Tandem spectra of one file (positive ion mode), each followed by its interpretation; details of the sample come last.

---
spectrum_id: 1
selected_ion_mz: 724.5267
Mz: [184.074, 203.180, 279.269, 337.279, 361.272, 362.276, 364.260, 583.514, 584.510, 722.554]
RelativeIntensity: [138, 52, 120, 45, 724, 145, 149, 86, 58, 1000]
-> Fragments: 584.510 C35H71NO3P+, 361.272 C23H37O3+, 279.269 C19H35O+, 203.180 C15H23+. Ion formula C41H75NO7P+; adduct and structure open. Eluted at 11.1 min.

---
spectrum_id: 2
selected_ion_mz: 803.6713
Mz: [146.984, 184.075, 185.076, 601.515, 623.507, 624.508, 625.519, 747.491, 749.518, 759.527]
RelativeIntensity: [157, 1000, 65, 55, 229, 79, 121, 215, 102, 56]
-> A weak lead: PC O-38:1, C46H92NO7P, [M+H]+. The selected precursor is its M+1 isotope peak. Eluted at 11.3 min.

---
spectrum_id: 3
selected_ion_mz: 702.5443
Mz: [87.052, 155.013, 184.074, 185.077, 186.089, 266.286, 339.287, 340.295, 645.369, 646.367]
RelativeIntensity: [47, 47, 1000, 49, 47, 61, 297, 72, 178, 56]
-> Peaks explained: 339.287 C21H39O3+, 266.286 C18H36N+. Ion formula probably C39H77NO7P+. Eluted at 12.0 min.

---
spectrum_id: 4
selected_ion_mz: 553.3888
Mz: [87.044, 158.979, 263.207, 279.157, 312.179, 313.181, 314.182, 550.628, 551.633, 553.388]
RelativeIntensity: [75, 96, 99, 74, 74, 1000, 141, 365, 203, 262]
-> Ion formula probably C30H58NaO5S+. This scan alone may not settle the call. Eluted at 10.9 min.
Possible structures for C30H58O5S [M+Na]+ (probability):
  Didodecyl 3,3'-sulphinylbispropionate, CCCCCCCCCCCCOC(=O)CC[S+]([O-])CCC(=O)OCCCCCCCCCCCC, p=0.24
  something else, p=0.76

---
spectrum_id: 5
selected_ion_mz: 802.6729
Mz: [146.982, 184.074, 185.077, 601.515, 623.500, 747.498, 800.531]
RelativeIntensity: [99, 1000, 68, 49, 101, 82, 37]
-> Ion formula probably C46H93NO7P+. This scan alone may not settle the call. Eluted at 11.5 min.

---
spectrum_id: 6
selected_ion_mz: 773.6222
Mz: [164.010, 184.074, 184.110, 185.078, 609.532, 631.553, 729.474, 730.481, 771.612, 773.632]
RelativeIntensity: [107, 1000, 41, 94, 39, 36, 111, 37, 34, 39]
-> A weak lead: SM 38:2;O3, C43H85N2O7P, [M+H]+. This scan alone may not settle the call. Eluted at 11.9 min.

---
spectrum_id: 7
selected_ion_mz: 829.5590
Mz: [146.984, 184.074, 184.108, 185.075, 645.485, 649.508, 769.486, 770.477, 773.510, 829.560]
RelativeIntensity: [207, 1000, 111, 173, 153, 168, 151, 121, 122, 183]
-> A weak lead: PC 40:9, C48H78NO8P, [M+H]+. The selected precursor is its M+1 isotope peak. Eluted at 12.4 min.

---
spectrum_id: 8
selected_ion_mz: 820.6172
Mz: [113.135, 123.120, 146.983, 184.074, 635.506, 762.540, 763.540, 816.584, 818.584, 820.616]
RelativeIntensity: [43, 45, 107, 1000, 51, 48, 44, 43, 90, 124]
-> A weak lead: PC O-40:6, C48H86NO7P, [M+H]+. This scan alone may not settle the call. Eluted at 12.0 min.

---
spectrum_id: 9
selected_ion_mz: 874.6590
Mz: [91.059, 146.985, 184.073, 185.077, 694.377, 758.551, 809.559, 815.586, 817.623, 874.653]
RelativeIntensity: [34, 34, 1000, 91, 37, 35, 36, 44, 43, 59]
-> C52H93NO7P+; most likely C52H92NO7P as [M+H]+. No structure assigned. This scan alone may not settle the call. Eluted at 10.4 min.

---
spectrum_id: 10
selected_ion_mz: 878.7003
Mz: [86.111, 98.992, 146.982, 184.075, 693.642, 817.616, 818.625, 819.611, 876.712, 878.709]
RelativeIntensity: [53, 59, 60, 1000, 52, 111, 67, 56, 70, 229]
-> Ion formula probably C52H97NO7P+. Eluted at 11.2 min.

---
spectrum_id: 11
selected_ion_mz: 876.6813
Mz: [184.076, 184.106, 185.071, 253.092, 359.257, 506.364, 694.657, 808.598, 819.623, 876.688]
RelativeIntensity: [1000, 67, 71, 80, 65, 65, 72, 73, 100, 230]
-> Peaks explained: 819.623 C49H88O7P+, 506.364 C26H53NO6P+, 359.257 C23H35O3+. C52H95NO7P+; most likely C52H94NO7P as [M+H]+. No structure assigned. Eluted at 11.3 min.

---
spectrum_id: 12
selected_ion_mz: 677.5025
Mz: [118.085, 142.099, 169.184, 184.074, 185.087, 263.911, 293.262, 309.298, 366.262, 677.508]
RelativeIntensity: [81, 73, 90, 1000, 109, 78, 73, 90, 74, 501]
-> Low-mass fragments fit 118.085 C5H12NO2+. Eluted at 11.6 min.

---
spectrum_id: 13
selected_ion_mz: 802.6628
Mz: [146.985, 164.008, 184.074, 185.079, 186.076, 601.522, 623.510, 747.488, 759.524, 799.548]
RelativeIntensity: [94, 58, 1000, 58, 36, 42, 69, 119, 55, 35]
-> A weak lead: PC O-38:1, C46H92NO7P, [M+H]+. This scan alone may not settle the call. Eluted at 12.4 min.

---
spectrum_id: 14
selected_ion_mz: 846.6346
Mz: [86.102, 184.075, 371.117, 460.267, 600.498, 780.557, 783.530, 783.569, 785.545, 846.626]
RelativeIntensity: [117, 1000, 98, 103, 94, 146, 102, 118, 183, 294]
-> Assigned ions: 783.569 C48H80O6P+, 600.498 C38H66NO4+. Ion formula probably C50H89NO7P+. Eluted at 11.6 min.

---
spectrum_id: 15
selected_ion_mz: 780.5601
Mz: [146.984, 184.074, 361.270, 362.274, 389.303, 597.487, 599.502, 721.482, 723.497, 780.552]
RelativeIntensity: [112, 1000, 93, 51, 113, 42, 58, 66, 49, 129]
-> A weak lead: PC 36:5, C44H78NO8P, [M+H]+. This scan alone may not settle the call. Eluted at 11.8 min.

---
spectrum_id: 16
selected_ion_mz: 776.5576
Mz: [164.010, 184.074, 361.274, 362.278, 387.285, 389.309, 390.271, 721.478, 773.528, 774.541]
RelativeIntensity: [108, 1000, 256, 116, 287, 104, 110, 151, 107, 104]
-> Assigned ions: 387.285 C25H39O3+, 361.274 C23H37O3+, 164.010 C4H7NO4P+. Ion formula probably C45H79NO7P+. Eluted at 11.8 min.

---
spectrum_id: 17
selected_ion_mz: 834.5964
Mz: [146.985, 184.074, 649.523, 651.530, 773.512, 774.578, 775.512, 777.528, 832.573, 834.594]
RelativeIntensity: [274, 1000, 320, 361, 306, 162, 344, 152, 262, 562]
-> A weak lead: PC 40:6, C48H84NO8P, [M+H]+. Eluted at 12.4 min.

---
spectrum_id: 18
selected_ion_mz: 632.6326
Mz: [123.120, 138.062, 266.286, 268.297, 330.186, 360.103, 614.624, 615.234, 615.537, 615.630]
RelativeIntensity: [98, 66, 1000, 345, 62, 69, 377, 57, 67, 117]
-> Ion formula probably C42H82NO2+. This scan alone may not settle the call. Eluted at 11.4 min.

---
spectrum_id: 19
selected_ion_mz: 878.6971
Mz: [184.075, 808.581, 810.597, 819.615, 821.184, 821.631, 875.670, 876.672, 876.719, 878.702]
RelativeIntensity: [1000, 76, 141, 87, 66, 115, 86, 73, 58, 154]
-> C52H97NO7P+; most likely C52H96NO7P as [M+H]+. No structure assigned. Eluted at 12.2 min.

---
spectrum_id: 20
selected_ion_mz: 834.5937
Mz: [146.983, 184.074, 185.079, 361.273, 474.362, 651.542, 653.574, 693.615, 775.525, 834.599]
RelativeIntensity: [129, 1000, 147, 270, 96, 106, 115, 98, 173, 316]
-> Fragment formulas: 775.525 C45H76O8P+, 361.273 C23H37O3+, 146.983 C4H4O4P+. C48H85NO8P+; most likely C48H84NO8P as [M+H]+. No structure assigned. Eluted at 10.9 min.

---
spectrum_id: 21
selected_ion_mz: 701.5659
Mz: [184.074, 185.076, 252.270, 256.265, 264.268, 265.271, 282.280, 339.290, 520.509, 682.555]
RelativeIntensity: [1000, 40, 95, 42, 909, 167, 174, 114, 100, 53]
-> Candidate ion formulas, none certain: C39H77N2O8+ (79% of fragment height). Eluted at 11.1 min.

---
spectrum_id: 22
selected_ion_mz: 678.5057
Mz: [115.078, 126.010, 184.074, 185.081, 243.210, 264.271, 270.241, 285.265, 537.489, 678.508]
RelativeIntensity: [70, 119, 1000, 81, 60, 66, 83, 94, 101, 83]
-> Assigned ions: 537.489 C34H65O4+, 270.241 C16H32NO2+, 185.081 C9H13O4+. Ion formula probably C36H73NO8P+. Eluted at 12.2 min.

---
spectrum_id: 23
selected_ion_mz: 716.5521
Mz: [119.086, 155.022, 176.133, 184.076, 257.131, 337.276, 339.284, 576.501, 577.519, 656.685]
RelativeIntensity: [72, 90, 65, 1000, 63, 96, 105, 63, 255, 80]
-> Ion formula probably C40H79NO7P+. This scan alone may not settle the call. Eluted at 12.5 min.

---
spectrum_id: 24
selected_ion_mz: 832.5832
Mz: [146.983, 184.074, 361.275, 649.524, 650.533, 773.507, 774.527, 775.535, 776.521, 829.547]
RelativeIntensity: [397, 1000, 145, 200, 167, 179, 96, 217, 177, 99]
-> Assigned ions: 773.507 C45H74O8P+, 146.983 C4H4O4P+. C48H83NO8P+; most likely C48H82NO8P as [M+H]+. No structure assigned. Eluted at 12.3 min.

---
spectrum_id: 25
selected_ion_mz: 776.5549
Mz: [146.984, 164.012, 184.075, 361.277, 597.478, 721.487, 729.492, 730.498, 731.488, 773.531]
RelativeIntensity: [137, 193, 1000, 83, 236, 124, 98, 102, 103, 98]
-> Ion formula probably C45H79NO7P+. Eluted at 12.2 min.

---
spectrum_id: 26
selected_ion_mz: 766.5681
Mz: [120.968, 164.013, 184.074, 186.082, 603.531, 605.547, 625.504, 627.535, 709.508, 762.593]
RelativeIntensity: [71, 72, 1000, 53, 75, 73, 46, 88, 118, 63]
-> Fragment formulas: 709.508 C41H74O7P+, 627.535 C41H71O4+, 603.531 C39H71O4+, 120.968 C2H2O4P+. Ion formula probably C44H81NO7P+. Eluted at 12.1 min.

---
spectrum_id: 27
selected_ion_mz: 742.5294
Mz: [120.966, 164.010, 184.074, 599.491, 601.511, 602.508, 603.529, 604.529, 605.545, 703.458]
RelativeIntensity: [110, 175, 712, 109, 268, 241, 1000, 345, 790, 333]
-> Ion formula probably C41H77NO8P+. This scan alone may not settle the call. Eluted at 11.8 min.

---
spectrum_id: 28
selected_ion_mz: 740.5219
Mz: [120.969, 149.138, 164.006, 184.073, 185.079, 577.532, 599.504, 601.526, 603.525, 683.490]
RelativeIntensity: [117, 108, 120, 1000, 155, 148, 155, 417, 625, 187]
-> Assigned ions: 599.504 C39H67O4+, 120.969 C2H2O4P+. Ion formula probably C41H75NO8P+. Class: Glycerophospholipids. Eluted at 11.5 min.

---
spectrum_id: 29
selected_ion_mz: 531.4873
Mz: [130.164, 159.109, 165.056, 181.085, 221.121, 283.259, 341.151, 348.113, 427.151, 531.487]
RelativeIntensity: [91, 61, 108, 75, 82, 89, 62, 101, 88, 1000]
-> Ion formula probably C32H64N2NaO2+. This ion alone may not settle the call. Eluted at 12.0 min.

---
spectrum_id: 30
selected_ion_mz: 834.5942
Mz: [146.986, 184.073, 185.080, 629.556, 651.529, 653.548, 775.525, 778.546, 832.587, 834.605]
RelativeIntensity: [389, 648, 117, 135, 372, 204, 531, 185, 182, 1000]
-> Likely the lipid PC 40:6 (C48H84NO8P, [M+H]+). This scan alone may not settle the call. Eluted at 11.5 min.

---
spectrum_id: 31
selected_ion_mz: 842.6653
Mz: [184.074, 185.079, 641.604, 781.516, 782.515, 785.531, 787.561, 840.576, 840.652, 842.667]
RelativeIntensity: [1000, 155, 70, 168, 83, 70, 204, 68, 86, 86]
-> C48H93NO8P+; most likely C48H92NO8P as [M+H]+. No structure assigned. Class: Glycerophospholipids. Eluted at 10.4 min.

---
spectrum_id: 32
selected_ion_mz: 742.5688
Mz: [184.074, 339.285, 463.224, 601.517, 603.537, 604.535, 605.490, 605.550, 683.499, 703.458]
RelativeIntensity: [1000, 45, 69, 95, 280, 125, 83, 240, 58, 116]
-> A weak lead: PC O-34:3, C42H80NO7P, [M+H]+. This scan alone may not settle the call. Eluted at 11.3 min.

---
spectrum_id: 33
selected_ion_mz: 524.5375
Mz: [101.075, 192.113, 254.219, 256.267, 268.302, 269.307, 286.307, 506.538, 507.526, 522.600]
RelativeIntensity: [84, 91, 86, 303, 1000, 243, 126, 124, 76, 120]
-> Ion formula probably C34H70NO2+. Eluted at 11.4 min.

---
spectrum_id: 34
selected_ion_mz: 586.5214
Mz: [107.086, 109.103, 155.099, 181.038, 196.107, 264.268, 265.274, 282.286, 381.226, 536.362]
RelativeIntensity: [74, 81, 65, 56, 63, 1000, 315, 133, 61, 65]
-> Peaks explained: 264.268 C18H34N+, 107.086 C8H11+. Likely the lipid Cer 38:5;O2 (C38H67NO3, [M+H]+). Eluted at 11.4 min.

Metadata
Organism or sample type: Homo sapiens
Instrument: maXis
Preparation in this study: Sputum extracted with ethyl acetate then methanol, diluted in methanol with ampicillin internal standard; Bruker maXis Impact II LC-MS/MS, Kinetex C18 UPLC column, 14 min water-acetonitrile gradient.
Extract: ethyl acetate and methanol
Method: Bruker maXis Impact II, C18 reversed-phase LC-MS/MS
Material: sputum
Clinical group: cystic fibrosis
Data set: Longitudinal CF Sputum Samples
Keywords: Cystic Fibrosis
